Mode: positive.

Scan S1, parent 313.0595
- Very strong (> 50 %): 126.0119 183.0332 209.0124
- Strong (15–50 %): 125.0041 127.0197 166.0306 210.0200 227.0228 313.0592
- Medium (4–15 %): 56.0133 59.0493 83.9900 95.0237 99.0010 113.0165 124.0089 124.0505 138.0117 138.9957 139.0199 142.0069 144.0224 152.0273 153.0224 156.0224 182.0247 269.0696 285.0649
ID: By mass alone: 56.0133 C2H2NO+. Ranked ion formulas (unconfirmed): C11H13N4O5S+ (100% of fragment height). It comes off at 208 s.

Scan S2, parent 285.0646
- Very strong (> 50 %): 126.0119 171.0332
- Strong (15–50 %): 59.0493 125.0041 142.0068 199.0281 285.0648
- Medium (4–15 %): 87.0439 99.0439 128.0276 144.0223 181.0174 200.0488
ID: Ion C10H13N4O4S+, likely [M+H]+ of C10H12N4O4S; structure open. Estimated probability 0.77. It comes off at 210 s.
Assigned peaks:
- 59.0493: C3H7O+
- 87.0439: C4H7O2+
- 99.0439: C5H7O2+
- 125.0041: C4H3N3S+•
- 126.0119: C4H4N3S+
- 128.0276: C4H6N3S+
- 142.0068: C4H4N3OS+
- 144.0223: C4H6N3OS+
- 171.0332: C5H7N4OS+
- 181.0174: C6H5N4OS+
- 199.0281: C6H7N4O2S+
- 200.0488: C7H10N3O2S+
- 285.0648: C10H13N4O4S+ precursor

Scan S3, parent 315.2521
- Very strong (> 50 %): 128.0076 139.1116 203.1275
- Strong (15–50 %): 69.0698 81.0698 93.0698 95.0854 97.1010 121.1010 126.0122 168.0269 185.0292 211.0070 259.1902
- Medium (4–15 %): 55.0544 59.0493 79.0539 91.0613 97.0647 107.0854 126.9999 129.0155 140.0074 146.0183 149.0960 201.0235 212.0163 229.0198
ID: Tentatively Dibutyl sebacate, CCCCOC(=O)CCCCCCCCC(=O)OCCCC (C18H34O4, [M+H]+). Likely class: Fatty Acyls. Estimated probability 0.58. It comes off at 212 s.
Ranked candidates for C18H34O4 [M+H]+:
- Dibutyl sebacate, CCCCOC(=O)CCCCCCCCC(=O)OCCCC, p=58%
- 1-O-butyl 10-O-(2-methylpropyl) decanedioate, CCCCOC(=O)CCCCCCCCC(=O)OCC(C)C, p=13%
- 10-O-butan-2-yl 1-O-butyl decanedioate, CCCCOC(=O)CCCCCCCCC(=O)OC(C)CC, p=10%
- 10-octoxy-10-oxodecanoic acid, CCCCCCCCOC(=O)CCCCCCCCC(=O)O, p=4%
- 1-O-ethyl 10-O-hexyl decanedioate, CCCCCCOC(=O)CCCCCCCCC(=O)OCC, p=4%
- none of these, p=11%
Assigned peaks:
- 55.0544: C4H7+
- 59.0493: C3H7O+
- 69.0698: C5H9+
- 79.0539: C6H7+
- 81.0698: C6H9+
- 93.0698: C7H9+
- 95.0854: C7H11+
- 97.0647: C6H9O+
- 97.1010: C7H13+
- 107.0854: C8H11+
- 121.1010: C9H13+
- 139.1116: C9H15O+
- 149.0960: C10H13O+
- 203.1275: C10H19O4+
- 259.1902: C14H27O4+

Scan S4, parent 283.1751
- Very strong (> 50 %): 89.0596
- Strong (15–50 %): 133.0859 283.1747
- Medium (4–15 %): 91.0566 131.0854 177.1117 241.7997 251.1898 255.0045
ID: [M+H]+ of C12H26O7, probably Hexaethylene glycol, OCCOCCOCCOCCOCCOCCO. Likely class: Organooxygen compounds. Estimated probability 0.81. It comes off at 215 s.
Ranked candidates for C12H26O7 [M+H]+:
- Hexaethylene glycol, OCCOCCOCCOCCOCCOCCO, p=81%
- none of these, p=19%
Assigned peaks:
- 89.0596: C4H9O2+ (piece *CCOCCO)
- 131.0854: C10H11+
- 133.0859: C6H13O3+ (piece *CCOCCOCCO)
- 177.1117: C8H17O4+ (piece *CCOCCOCCOCCO)
- 283.1747: C12H27O7+ precursor

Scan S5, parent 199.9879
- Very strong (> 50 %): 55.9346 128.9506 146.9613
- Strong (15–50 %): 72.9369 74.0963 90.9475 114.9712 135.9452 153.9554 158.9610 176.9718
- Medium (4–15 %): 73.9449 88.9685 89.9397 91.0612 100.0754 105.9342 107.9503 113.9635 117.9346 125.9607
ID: Likely inorganic or metal-containing ion. Estimated probability 0.80. It comes off at 218 s.

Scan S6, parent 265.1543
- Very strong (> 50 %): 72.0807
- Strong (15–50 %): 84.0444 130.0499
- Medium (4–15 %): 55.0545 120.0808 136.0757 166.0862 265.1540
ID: [M+H]+ of C14H20N2O3; probably Valylphenylalanine, CC(C)C(N)C(=O)NC(Cc1ccccc1)C(=O)O or a near isomer. Likely class: Carboxylic acids and derivatives. Estimated probability 0.72. It comes off at 221 s.
Ranked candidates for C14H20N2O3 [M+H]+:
- Valylphenylalanine, CC(C)C(N)C(=O)NC(Cc1ccccc1)C(=O)O, p=72%
- none of these, p=28%
Assigned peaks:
- 55.0545: C4H7+
- 72.0807: C4H10N+
- 84.0444: C4H6NO+
- 120.0808: C8H10N+
- 130.0499: C5H8NO3+
- 136.0757: C8H10NO+
- 166.0862: C9H12NO2+
- 265.1540: C14H21N2O3+ precursor

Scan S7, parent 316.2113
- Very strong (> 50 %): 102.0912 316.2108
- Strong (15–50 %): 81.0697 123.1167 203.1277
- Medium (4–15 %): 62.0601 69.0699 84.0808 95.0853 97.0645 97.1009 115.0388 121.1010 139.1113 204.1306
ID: Ion C16H30NO5+, likely [M+H]+ of C16H29NO5; structure open. Estimated probability 0.85. It comes off at 222 s.
Assigned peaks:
- 62.0601: C2H8NO+
- 69.0699: C5H9+
- 81.0697: C6H9+
- 84.0808: C5H10N+
- 95.0853: C7H11+
- 97.0645: C6H9O+
- 97.1009: C7H13+
- 102.0912: C5H12NO+
- 115.0388: C5H7O3+
- 121.1010: C9H13+
- 123.1167: C9H15+
- 139.1113: C9H15O+
- 203.1277: C10H19O4+
- 316.2108: C16H30NO5+ precursor

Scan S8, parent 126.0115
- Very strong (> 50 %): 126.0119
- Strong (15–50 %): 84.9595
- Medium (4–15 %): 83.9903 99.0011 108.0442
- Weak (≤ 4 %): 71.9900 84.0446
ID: Neutral losses: HCN to 99.0011. It comes off at 223 s.

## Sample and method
Species: Homo sapiens
Mass spectrometer: Q Exactive
This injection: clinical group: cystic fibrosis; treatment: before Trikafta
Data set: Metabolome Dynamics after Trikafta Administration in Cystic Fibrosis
Tags: Cystic fibrosis, TRIKAFTA
